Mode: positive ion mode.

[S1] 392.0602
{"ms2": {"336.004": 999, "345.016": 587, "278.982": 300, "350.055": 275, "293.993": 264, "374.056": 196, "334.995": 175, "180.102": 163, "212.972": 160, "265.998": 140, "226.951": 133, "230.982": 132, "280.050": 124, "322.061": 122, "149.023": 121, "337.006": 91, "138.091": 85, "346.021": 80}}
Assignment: By mass alone: 138.091 C8H12NO+. Retention time: 5.7 min.

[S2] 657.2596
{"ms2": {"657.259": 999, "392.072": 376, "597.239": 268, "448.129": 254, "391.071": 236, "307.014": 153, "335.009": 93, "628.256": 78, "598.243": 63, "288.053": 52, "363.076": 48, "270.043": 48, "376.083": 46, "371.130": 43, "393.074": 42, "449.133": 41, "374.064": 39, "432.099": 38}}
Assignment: Losses from the precursor: C2H4O2 to 597.239. Retention time: 5.7 min.

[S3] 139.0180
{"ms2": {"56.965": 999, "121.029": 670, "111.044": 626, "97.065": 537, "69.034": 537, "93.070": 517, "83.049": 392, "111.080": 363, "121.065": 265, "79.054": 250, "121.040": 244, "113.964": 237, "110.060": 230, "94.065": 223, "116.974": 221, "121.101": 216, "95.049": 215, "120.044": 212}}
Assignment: Probably not a sample metabolite as such: calcium adduct ion, CaC4H7N2O+. This scan alone may not settle the call. Confidence 0.77. Retention time: 5.8 min.

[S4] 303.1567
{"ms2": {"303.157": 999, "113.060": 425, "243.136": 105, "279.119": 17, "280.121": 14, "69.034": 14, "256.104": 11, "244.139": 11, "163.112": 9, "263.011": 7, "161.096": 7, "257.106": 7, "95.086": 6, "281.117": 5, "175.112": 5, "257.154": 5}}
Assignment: Tentatively CC1CCCC=CC2CC(O)CC2C(O)C=CC(=O)O1 (C16H24O4, [M+Na]+). Confidence 0.66. Retention time: 5.8 min.
Chance of each structure for C16H24O4 [M+Na]+: CC1CCCC=CC2CC(O)CC2C(O)C=CC(=O)O1, p=66%; CC1CCC2C(C)C(=O)OC34CC23C1CCC(C)(O)O4, p=7%; other, p=27%
Annotated peaks: 113.060 C6H9O2+; 243.136 C14H20NaO2+; 303.157 C16H24NaO4+ precursor

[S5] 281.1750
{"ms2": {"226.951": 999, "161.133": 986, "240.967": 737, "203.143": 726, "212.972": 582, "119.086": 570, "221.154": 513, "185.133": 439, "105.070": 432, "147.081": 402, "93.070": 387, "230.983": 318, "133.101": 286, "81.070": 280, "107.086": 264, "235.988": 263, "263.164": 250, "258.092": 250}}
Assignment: Likely formula C16H24O4 ([M+H]+, ion C16H25O4+). Confidence 0.90. Retention time: 5.8 min.
Annotated peaks: 81.070 C6H9+; 93.070 C7H9+; 105.070 C8H9+; 107.086 C8H11+; 119.086 C9H11+; 133.101 C10H13+; 147.081 C10H11O+; 161.133 C12H17+; 185.133 C14H17+; 203.143 C14H19O+; 221.154 C14H21O2+; 263.164 C16H23O3+

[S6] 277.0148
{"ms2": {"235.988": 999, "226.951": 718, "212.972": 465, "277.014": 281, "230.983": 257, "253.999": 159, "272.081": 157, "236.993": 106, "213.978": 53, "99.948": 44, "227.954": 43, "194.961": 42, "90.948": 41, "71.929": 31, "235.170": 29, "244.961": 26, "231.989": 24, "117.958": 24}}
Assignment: Likely inorganic or metal-containing ion. Confidence 0.80. Retention time: 5.8 min.

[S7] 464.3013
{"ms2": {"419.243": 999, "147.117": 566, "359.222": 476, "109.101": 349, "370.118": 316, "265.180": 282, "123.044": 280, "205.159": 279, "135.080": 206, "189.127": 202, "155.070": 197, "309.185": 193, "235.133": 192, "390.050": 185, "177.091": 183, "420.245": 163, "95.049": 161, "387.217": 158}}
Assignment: Likely formula C26H38O6 ([M+NH4]+, ion C26H42NO6+). Confidence 0.82. Retention time: 5.8 min.
Annotated peaks: 95.049 C6H7O+; 109.101 C8H13+; 123.044 C7H7O2+; 135.080 C9H11O+; 147.117 C11H15+; 155.070 C8H11O3+; 177.091 C11H13O2+; 189.127 C13H17O+; 205.159 C14H21O+; 235.133 C14H19O3+; 265.180 C16H25O3+; 359.222 C22H31O4+; 387.217 C23H31O5+; 419.243 C24H35O6+

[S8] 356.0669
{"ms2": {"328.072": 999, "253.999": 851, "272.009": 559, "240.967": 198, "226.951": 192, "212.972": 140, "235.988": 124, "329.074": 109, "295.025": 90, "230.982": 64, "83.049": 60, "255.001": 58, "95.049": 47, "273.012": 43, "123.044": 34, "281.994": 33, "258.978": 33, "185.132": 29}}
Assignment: Losses from the precursor: CO to 328.072. By mass alone: 83.049 C5H7O+. Retention time: 5.9 min.

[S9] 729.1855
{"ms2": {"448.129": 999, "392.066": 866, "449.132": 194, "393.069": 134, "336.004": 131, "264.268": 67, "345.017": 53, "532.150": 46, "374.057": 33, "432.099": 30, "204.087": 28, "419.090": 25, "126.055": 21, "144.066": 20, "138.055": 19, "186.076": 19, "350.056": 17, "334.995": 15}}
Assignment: Tentative formulas, best first: C25H38N4O19P+ (100% of fragment height). Retention time: 5.9 min.

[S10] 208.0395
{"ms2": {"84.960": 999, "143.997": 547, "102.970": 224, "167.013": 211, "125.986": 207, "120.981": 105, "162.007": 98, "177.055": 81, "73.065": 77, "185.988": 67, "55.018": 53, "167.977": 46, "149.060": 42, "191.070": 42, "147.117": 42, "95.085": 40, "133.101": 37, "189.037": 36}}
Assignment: Probably not a sample metabolite as such: calcium adduct ion, CaC7H10N3O2+. Confidence 0.63. Retention time: 5.9 min.

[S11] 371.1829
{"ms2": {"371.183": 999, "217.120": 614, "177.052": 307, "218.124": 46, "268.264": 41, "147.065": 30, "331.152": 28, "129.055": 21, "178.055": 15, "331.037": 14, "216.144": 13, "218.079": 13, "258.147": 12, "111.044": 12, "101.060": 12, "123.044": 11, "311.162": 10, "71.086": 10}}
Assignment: Likely formula C20H28O5 ([M+Na]+, ion C20H28NaO5+). Confidence 0.89. Retention time: 5.9 min.
Annotated peaks: 147.065 C6H11O4+; 177.052 C8H10NaO3+; 217.120 C12H18NaO2+; 331.152 C17H24NaO5+; 371.183 C20H28NaO5+ precursor

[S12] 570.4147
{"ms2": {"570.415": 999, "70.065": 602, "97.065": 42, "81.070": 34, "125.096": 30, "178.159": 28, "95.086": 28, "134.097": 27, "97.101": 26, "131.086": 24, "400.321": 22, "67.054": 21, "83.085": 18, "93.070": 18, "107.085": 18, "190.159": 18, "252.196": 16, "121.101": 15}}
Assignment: Best ion formula, uncertain: C35H56NO5+. This ion alone may not settle the call. Confidence 0.65. Retention time: 5.9 min.
Annotated peaks: 70.065 C4H8N+; 81.070 C6H9+; 95.086 C7H11+; 97.065 C6H9O+; 97.101 C7H13+; 125.096 C8H13O+; 134.097 C9H12N+; 178.159 C12H20N+; 570.415 C35H56NO5+ precursor

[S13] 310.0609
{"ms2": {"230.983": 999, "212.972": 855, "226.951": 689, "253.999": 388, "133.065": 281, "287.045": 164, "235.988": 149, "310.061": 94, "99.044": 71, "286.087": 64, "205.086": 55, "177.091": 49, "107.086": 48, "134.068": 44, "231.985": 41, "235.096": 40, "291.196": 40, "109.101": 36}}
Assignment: Likely inorganic or metal-containing ion. Confidence 0.80. Retention time: 5.9 min.

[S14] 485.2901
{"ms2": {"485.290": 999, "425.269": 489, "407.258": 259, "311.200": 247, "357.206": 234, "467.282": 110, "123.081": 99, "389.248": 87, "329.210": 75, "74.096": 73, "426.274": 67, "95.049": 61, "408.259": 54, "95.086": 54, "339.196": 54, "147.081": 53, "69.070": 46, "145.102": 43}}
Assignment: Best ion formula, uncertain: C29H41O6+. Confidence 0.77. Retention time: 5.9 min.
Annotated peaks: 69.070 C5H9+; 95.049 C6H7O+; 95.086 C7H11+; 123.081 C8H11O+; 145.102 C11H13+; 147.081 C10H11O+; 311.200 C21H27O2+; 339.196 C22H27O3+; 357.206 C22H29O4+; 389.248 C27H33O2+; 407.258 C27H35O3+; 425.269 C27H37O4+; 485.290 C29H41O6+ precursor

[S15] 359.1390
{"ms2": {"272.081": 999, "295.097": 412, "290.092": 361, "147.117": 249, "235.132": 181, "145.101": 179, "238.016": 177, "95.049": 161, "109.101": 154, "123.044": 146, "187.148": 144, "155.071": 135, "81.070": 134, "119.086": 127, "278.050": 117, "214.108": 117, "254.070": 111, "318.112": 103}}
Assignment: By mass alone: 155.071 C8H11O3+, 147.117 C11H15+, 145.101 C11H13+, 123.044 C7H7O2+, 119.086 C9H11+, 109.101 C8H13+, 95.049 C6H7O+, 81.070 C6H9+. Retention time: 5.9 min.

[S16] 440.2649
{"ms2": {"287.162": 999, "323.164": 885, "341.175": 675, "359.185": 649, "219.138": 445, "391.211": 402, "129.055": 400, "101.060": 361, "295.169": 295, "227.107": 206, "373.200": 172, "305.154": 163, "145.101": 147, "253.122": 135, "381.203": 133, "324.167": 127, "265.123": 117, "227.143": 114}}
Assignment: Likely formula C23H34O7 ([M+NH4]+, ion C23H38NO7+). Confidence 0.96. Retention time: 6.0 min.
Annotated peaks: 101.060 C5H9O2+; 129.055 C6H9O3+; 145.101 C11H13+; 219.138 C14H19O2+; 227.107 C15H15O2+; 227.143 C16H19O+; 295.169 C20H23O2+; 323.164 C21H23O3+; 341.175 C21H25O4+; 359.185 C21H27O5+; 373.200 C22H29O5+; 391.211 C22H31O6+

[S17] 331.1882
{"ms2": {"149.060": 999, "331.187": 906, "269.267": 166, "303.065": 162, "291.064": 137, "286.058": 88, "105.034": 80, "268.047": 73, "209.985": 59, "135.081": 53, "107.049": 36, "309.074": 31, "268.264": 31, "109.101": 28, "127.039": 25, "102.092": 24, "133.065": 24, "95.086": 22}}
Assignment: Best ion formula, uncertain: C18H28NaO4+. Confidence 0.86. Retention time: 6.0 min.
Chance of each structure for C18H28O4 [M+Na]+: 5-O-Methylembelin, CCCCCCCCCCCC1=C(O)C(=O)C=C(OC)C1=O, p=7%; 2-(2-heptoxyethoxy)ethyl benzoate, CCCCCCCOCCOCCOC(=O)c1ccccc1, p=4%; other, p=89%
Annotated peaks: 105.034 C7H5O+; 135.081 C9H11O+; 149.060 C9H9O2+; 331.187 C18H28NaO4+ precursor

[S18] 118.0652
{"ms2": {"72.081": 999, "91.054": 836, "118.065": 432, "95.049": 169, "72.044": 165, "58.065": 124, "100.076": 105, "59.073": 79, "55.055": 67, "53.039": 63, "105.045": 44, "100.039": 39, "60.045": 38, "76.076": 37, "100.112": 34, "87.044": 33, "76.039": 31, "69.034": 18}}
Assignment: Best ion formula, uncertain: C8H8N+. Retention time: 6.0 min.

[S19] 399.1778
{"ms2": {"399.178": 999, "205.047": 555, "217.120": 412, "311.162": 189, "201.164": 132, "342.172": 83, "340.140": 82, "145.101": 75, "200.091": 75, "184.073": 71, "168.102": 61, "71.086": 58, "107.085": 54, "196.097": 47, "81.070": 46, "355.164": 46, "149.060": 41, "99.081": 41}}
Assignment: Best ion formula, uncertain: C21H28NaO6+. Confidence 0.82. Retention time: 6.0 min.
Annotated peaks: 71.086 C5H11+; 81.070 C6H9+; 99.081 C6H11O+; 107.085 C8H11+; 145.101 C11H13+; 149.060 C9H9O2+; 184.073 C9H12O4+•; 201.164 C15H21+; 205.047 C9H10NaO4+; 217.120 C12H18NaO2+; 311.162 C18H24NaO3+; 399.178 C21H28NaO6+ precursor

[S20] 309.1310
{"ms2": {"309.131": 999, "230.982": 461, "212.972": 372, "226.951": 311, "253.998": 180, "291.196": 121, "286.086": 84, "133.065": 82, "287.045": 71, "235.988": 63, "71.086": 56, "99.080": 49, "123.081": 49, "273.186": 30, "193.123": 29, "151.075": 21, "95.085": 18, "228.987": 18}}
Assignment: Best ion formula, uncertain: C14H22NaO6+. This scan alone may not settle the call. Some main peaks are unassigned, so the spectrum may be mixed. Retention time: 6.0 min.

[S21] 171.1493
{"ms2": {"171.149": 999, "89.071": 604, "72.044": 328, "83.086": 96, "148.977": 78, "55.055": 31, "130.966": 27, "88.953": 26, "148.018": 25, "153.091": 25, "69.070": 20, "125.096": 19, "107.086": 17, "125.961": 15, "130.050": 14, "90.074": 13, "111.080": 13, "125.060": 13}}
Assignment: Tentatively 3-Cyclohexyl-1,1-dimethylurea, CN(C)C(=O)NC1CCCCC1 (C9H18N2O, [M+H]+). Confidence 0.64. Retention time: 6.0 min.
Chance of each structure for C9H18N2O [M+H]+: 3-Cyclohexyl-1,1-dimethylurea, CN(C)C(=O)NC1CCCCC1, p=64%; other, p=36%
Annotated peaks: 55.055 C4H7+; 72.044 C3H6NO+; 83.086 C6H11+; 89.071 C3H9N2O+; 171.149 C9H19N2O+ precursor

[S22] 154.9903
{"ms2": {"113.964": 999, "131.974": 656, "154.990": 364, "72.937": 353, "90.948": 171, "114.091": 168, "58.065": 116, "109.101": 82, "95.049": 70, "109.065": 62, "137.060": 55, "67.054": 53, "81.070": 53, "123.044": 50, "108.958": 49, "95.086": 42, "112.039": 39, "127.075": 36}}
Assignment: Likely inorganic or metal-containing ion. Confidence 0.80. Retention time: 6.0 min.

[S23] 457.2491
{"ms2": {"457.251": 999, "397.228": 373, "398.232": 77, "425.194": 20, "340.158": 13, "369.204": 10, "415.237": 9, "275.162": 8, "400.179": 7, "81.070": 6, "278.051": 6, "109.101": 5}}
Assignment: Best ion formula, uncertain: C29H33N2O3+. Confidence 0.71. Retention time: 6.1 min.
Annotated peaks: 397.228 C27H29N2O+; 457.251 C29H33N2O3+ precursor

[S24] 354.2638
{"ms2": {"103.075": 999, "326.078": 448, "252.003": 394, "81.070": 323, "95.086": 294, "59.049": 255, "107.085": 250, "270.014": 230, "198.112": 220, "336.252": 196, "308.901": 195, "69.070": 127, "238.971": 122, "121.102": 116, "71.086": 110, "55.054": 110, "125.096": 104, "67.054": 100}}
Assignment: A weak lead: FA 18:2;O amide of glycine, C20H35NO4, [M+H]+. Confidence 0.55. Retention time: 6.1 min.
Annotated peaks: 55.054 C4H7+; 59.049 C3H7O+; 67.054 C5H7+; 69.070 C5H9+; 71.086 C5H11+; 81.070 C6H9+; 95.086 C7H11+; 103.075 C5H11O2+; 107.085 C8H11+; 121.102 C9H13+; 125.096 C8H13O+; 198.112 C10H16NO3+

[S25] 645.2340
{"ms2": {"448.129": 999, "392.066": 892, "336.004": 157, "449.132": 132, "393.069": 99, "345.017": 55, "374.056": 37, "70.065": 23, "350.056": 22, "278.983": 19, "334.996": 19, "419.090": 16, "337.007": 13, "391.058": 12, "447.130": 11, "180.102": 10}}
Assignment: Best ion formula, uncertain: C33H39O13+. The selected precursor is its M+2 isotope peak. Retention time: 6.1 min.

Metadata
Instrument: Q Exactive
Method: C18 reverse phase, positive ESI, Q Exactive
Run type: standard
Extract: ethyl acetate
Material: altertoxin II
Dataset: Chemical and Genetic Fungal Diversity
Tags: LCMS, ALTERNARIA
